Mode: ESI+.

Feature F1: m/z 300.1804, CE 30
247.1331 100 C15H19O3+ (loss of 2 H2O + NH3)
193.0863 82
205.0863 52 C12H13O3+ (loss of C3H13NO2)
151.0391 44 C8H7O3+
211.0965 19 C11H15O4+ (loss of C4H11NO)
283.1526 14
285.0103 10
204.1089 8
89.0604 7 C4H9O2+
63.0285 7
Annotation: Likely formula C15H22O5 ([M+NH4]+, ion C15H26NO5+). Eluted at 749 s.

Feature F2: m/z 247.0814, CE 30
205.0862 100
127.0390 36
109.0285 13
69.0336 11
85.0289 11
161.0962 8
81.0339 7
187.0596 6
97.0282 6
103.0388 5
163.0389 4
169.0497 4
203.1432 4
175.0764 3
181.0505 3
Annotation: The ion is C10H15O7+. A better scan would help confirm this. Eluted at 749 s.

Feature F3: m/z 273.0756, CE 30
273.0755 100 precursor
123.0440 40 C7H7O2+
179.0339 23 C9H7O4+ (loss of C6H6O)
255.0652 15 C15H11O4+ (loss of H2O)
151.0390 13 C8H7O3+
107.0491 12 C7H7O+
227.0701 10 C14H11O3+ (loss of CH2O2)
153.0183 5 C7H5O4+
95.0492 5 C6H7O+
245.0819 2 C14H13O4+ (loss of CO)
199.0758 2
Annotation: Tentatively BIDD:ER0071, O=C1c2c(O)cc(O)cc2OCC1c1ccc(O)cc1 (C15H12O5, [M+H]+). Likely class: Isoflavonoids. Eluted at 750 s.
Chance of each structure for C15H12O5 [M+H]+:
BIDD:ER0071, O=C1c2c(O)cc(O)cc2OCC1c1ccc(O)cc1 (0.53)
6-Hydroxydihydrodaidzein, O=C1c2cc(O)c(O)cc2OCC1c1ccc(O)cc1 (0.18)
8-Hydroxydihydrodaidzein, O=C1c2ccc(O)c(O)c2OCC1c1ccc(O)cc1 (0.05)
7,8-dihydroxy-3-(4-hydroxyphenyl)-3,4-dihydrochromen-2-one, O=C1Oc2c(ccc(O)c2O)CC1c1ccc(O)cc1 (0.04)
not listed (0.20)

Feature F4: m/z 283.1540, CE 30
247.1332 100 C15H19O3+ (loss of 2 H2O)
193.0862 94 C11H13O3+ (loss of C4H10O2)
205.0861 87 C12H13O3+ (loss of C3H10O2)
151.0389 69 C8H7O3+
268.9778 54
211.0967 14 C11H15O4+ (loss of C4H8O)
107.0486 12 C7H7O+
247.1636 12
219.1017 11 C13H15O3+ (loss of C2H8O2)
266.9986 11
229.1221 8 C15H17O2+ (loss of 3 H2O)
161.0958 7 C11H13O+
81.0700 7 C6H9+
85.1014 7 C6H13+
179.9647 7
69.0698 6 C5H9+
57.0703 6 C4H9+
95.0856 6 C7H11+
Annotation: Likely formula C15H22O5 ([M+H]+, ion C15H23O5+). Eluted at 750 s.

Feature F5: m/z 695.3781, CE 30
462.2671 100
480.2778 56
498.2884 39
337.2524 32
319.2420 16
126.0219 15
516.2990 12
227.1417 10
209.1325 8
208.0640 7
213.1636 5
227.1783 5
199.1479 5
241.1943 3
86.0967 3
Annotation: The ion is C32H59N2O12S+. Eluted at 752 s.

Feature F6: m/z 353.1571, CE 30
353.1569 100 precursor
293.1362 8 C14H22NaO5+ (loss of C2H4O2)
335.2338 4
291.2156 4
249.1468 3 C13H22NaO3+
107.0854 3 C8H11+
239.0757 2
131.0851 2 C10H11+
301.3114 2
Annotation: Best ion formula, uncertain: C16H26NaO7+. Eluted at 752 s.

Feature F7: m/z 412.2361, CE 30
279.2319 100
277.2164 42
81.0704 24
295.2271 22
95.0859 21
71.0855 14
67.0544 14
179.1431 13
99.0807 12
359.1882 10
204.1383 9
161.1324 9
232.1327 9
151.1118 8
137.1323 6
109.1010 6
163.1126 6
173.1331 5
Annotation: Best ion formula, uncertain: C18H38NO7S+. Some main peaks are unassigned, so the spectrum may be mixed. Eluted at 753 s.

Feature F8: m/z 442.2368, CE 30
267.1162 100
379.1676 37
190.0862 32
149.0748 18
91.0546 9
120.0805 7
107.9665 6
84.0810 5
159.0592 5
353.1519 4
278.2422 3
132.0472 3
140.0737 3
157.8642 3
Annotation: Formula candidates: C21H36N3O5S+ (score 0.66, explains 81%). If right, neutral C21H35N3O5S, [M+H]+. If C21H36N3O5S+: fragments: 379.1676 C19H27N2O4S+, 267.1162 C13H19N2O2S+, 190.0862 C11H12NO2+, 159.0592 C6H11N2OS+, 149.0748 C5H13N2OS+, 120.0805 C8H10N+, 91.0546 C7H7+, 84.0810 C5H10N+. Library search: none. Eluted at 754 s.

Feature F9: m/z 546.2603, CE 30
382.2124 100 C22H28N3O3+
147.0441 83 C9H7O2+
364.2019 35 C22H26N3O2+
204.1017 23 C12H14NO2+
219.1488 16 C13H19N2O+
528.2505 14 C31H34N3O5+ (loss of H2O)
134.0966 11 C9H12N+
70.0652 9 C4H8N+
400.2233 6 C22H30N3O4+
208.7794 6
86.0967 6 C5H12N+
119.0493 5 C8H7O+
244.1670 4
218.1653 4
161.1074 3
208.7994 3
85.0767 3
Annotation: Best ion formula, uncertain: C31H36N3O6+. Eluted at 754 s.

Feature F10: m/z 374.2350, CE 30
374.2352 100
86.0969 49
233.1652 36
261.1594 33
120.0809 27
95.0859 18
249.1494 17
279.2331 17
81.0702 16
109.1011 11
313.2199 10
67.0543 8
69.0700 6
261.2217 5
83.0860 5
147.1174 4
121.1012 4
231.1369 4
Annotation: Small ions: 147.1174 C11H15+, 121.1012 C9H13+, 120.0809 C8H10N+, 109.1011 C8H13+, 95.0859 C7H11+, 86.0969 C5H12N+, 83.0860 C6H11+, 81.0702 C6H9+, 69.0700 C5H9+, 67.0543 C5H7+. No formula scored well. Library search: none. Eluted at 755 s.

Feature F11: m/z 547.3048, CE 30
512.2676 100 C26H42NO7S+ (loss of H2O + NH3)
387.2528 65 C24H35O4+
126.0220 24 C2H8NO3S+
95.0858 4 C7H11+
323.2383 4
56.9162 3
147.1167 3
Annotation: Best ion formula, uncertain: C26H47N2O8S+. Eluted at 757 s.

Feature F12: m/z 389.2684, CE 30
353.2473 100 C24H33O2+ (loss of 2 H2O)
371.2580 99 C24H35O3+ (loss of H2O)
335.2364 26 C24H31O+ (loss of 3 H2O)
389.2658 20 precursor
317.2266 11 C24H29+ (loss of H8O4)
95.0856 11 C7H11+
211.1484 11 C16H19+
159.1169 8 C12H15+
157.1009 7 C12H13+
145.1011 7 C11H13+
197.1325 7 C15H17+
271.1693 6 C18H23O2+
225.1639 6 C17H21+
81.0701 6 C6H9+
107.0855 6 C8H11+
325.2523 6 C23H33O+ (loss of CH2O2 + H2O)
245.1534 5 C16H21O2+
343.2641 5 C23H35O2+ (loss of CH2O2)
Annotation: The ion is C24H37O4+. Likely class: Steroids and steroid derivatives. A better scan would help confirm this. Eluted at 757 s.

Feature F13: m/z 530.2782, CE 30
387.2525 100 C24H35O4+
512.2677 97 C26H42NO7S+ (loss of H2O)
126.0219 33 C2H8NO3S+
95.0857 7 C7H11+
93.0702 6 C7H9+
323.2361 5 C23H31O+
513.2697 4
86.0966 4
494.2540 3
109.1012 3
107.0852 3
159.1172 3
147.1163 3
351.2304 3
56.9164 3
199.1482 3
Annotation: Best ion formula, uncertain: C26H44NO8S+. Eluted at 757 s.

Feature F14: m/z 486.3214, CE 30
486.3211 100 precursor
54.0334 3 C3H4N+
468.3132 3
147.1172 2 C11H15+
119.0854 2 C9H11+
135.1166 2 C10H15+
159.1173 1 C12H15+
161.1325 1 C12H17+
72.0443 1 C3H6NO+
133.1010 1 C10H13+
121.1011 1 C9H13+
120.0811 1 C8H10N+
149.1323 1 C11H17+
171.1169 1 C13H15+
173.1327 1 C13H17+
95.0856 1 C7H11+
187.1486 1 C14H19+
107.0855 1 C8H11+
Annotation: Likely formula C29H43NO5 ([M+H]+, ion C29H44NO5+). Eluted at 759 s.

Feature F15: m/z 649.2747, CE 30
367.1175 100 C21H19O6+
335.0911 51 C20H15O5+
201.0548 43 C12H9O3+
385.1278 24 C21H21O7+
213.0549 24 C13H9O3+
303.0659 20 C19H11O4+
167.0704 17 C9H11O3+
177.0546 17 C10H9O3+
355.1179 16 C20H19O6+
320.0687 15 C19H12O5+•
473.2273 8 C25H33N2O7+
86.0966 7 C5H12N+
619.2622 6
231.0649 6 C13H11O4+
292.0739 6
265.1542 6 C14H21N2O3+
307.0955 5
72.0810 4 C4H10N+
Annotation: Likely formula C35H40N2O10 ([M+H]+, ion C35H41N2O10+). Eluted at 761 s.
Chance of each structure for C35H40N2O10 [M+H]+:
COc1cc(C=CC(=O)NCCCCNC(=O)C=Cc2cc(OC)c3c(c2)C(CO)C(c2cc(OC)c(O)c(OC)c2)O3)ccc1O (in silico) (0.10)
not listed (0.90)

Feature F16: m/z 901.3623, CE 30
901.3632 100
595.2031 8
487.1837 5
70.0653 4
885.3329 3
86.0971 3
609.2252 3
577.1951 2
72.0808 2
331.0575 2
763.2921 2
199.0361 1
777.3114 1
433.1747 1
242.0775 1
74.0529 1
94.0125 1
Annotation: Small ions: 72.0808 C4H10N+, 70.0653 C4H8N+. No formula scored well. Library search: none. Eluted at 763 s.

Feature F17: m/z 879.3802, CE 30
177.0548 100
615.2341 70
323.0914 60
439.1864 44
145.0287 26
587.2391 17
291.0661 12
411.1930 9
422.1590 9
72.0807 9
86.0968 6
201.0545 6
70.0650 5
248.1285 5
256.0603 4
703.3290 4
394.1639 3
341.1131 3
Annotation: Small ions: 86.0968 C5H12N+, 72.0807 C4H10N+, 70.0650 C4H8N+. No formula scored well. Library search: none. Eluted at 763 s.

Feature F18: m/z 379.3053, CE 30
325.2744 100 C20H37O3+ (loss of 3 H2O)
307.2637 67 C20H35O2+ (loss of H8O4)
95.0495 54 C6H7O+
95.0856 47 C7H11+
289.2519 41 C20H33O+ (loss of H10O5)
81.0704 40 C6H9+
109.1013 40 C8H13+
121.1009 37 C9H13+
227.1068 36
379.3029 36 precursor
72.0810 36
58.0817 31
Annotation: Best ion formula, uncertain: C20H43O6+. The call may need more than this one scan. Eluted at 763 s.
Chance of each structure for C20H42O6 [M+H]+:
2-[2-[2-[2-(2-decoxyethoxy)ethoxy]ethoxy]ethoxy]ethanol, CCCCCCCCCCOCCOCCOCCOCCOCCO (0.27)
not listed (0.73)

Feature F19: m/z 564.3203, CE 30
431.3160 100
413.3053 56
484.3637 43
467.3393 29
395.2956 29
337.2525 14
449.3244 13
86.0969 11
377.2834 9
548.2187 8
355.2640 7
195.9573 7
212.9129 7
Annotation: The ion is C27H50NO9S+. Eluted at 765 s.

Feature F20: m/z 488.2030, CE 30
343.1290 100 C18H19N2O5+
152.0708 29 C8H10NO2+
283.1078 19 C16H15N2O3+
196.0606 19 C9H10NO4+
371.1246 13 C19H19N2O6+
271.1437 13 C16H19N2O2+
146.0964 9 C10H12N+
120.0807 6 C8H10N+
488.2003 3 precursor
Annotation: Likely formula C24H29N3O8 ([M+H]+, ion C24H30N3O8+). Likely class: Carboxylic acids and derivatives. Eluted at 765 s.

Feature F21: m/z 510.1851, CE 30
510.1842 100 precursor
411.1164 27 C19H20N2NaO7+ (loss of C5H9NO)
277.2150 14
295.2271 5
120.0660 5 C4H10NO3+
81.0704 4 C6H9+
109.0283 3 C6H5O2+
474.3235 3
189.1119 3 C9H17O4+
303.1808 3
99.0807 3 C6H11O+
88.0071 2
418.8014 2
328.2688 2
93.0697 2 C7H9+
240.9813 2
74.0596 2 C3H8NO+
65.0370 2
Annotation: Likely formula C24H29N3O8 ([M+Na]+, ion C24H29N3NaO8+). Likely class: Carboxylic acids and derivatives. Another ion of the same compound would help confirm this. Eluted at 765 s.

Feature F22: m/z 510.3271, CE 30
411.1178 100
277.2158 73 C18H29O2+
295.2260 36
353.1115 30
189.1125 22 C9H17O4+
478.1967 20
303.1807 19 C15H27O6+
375.2000 18
173.1167 17 C9H17O3+
411.1754 17
99.0804 17 C6H11O+
120.0655 16 C4H10NO3+
339.1803 15
125.0956 15 C8H13O+
109.0282 15 C6H5O2+
81.0701 14 C6H9+
81.0338 14 C5H5O+
71.0855 14 C5H11+
Annotation: Best ion formula, uncertain: C24H48NO10+. A better scan would help confirm this. The spectrum may be mixed. Eluted at 766 s.

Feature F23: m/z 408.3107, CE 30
373.2741 100 C24H37O3+ (loss of H2O + NH3)
355.2627 57 C24H35O2+ (loss of 2 H2O + NH3)
408.3128 18 precursor
337.2509 14
247.1695 13 C16H23O2+
86.0967 7
213.1644 7 C16H21+
95.0859 7 C7H11+
159.1174 7 C12H15+
229.1585 6
107.0856 6 C8H11+
211.1487 6 C16H19+
225.1630 5
147.1171 5 C11H15+
118.0865 5
109.1015 4 C8H13+
175.1487 4
Annotation: The ion is C24H42NO4+. Likely class: Steroids and steroid derivatives. A better scan would help confirm this. Eluted at 766 s.

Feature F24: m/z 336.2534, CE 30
336.2533 100 precursor
292.2263 3 C18H30NO2+ (loss of C2H4O)
274.2165 2 C18H28NO+ (loss of C2H6O2)
219.1380 1 C14H19O2+
248.9736 1
86.0970 1 C5H12N+
111.8829 1
155.0255 1
164.0709 1 C9H10NO2+
Annotation: Best ion formula, uncertain: C20H34NO3+. Eluted at 767 s.
Chance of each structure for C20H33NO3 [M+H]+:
CCN(CC)CC(C)C(C)OC(=O)c1ccc(OCC(C)C)cc1 (0.13)
COCOC1CCC2C(CCC3C2CCC2(C)C(=NO)CCC32)C1 (0.05)
not listed (0.82)

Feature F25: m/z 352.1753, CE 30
209.0807 100 C11H13O4+
177.0553 72 C10H9O3+
127.0757 29 C7H11O2+
317.1400 26
247.1767 17
142.0487 16
Annotation: Likely formula C18H22O6 ([M+NH4]+, ion C18H26NO6+). Eluted at 767 s.
Chance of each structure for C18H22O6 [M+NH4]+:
COc1c(C)c2c(c(OC)c1CC=C(C)CCC(=O)O)C(=O)OC2 (0.13)
COC(=O)C=Cc1ccc(OC(=O)CCCCC(C)=O)c(OC)c1 (in silico) (0.03)
not listed (0.84)

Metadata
Acquired on: Thermo Q Exactive Orbitrap
This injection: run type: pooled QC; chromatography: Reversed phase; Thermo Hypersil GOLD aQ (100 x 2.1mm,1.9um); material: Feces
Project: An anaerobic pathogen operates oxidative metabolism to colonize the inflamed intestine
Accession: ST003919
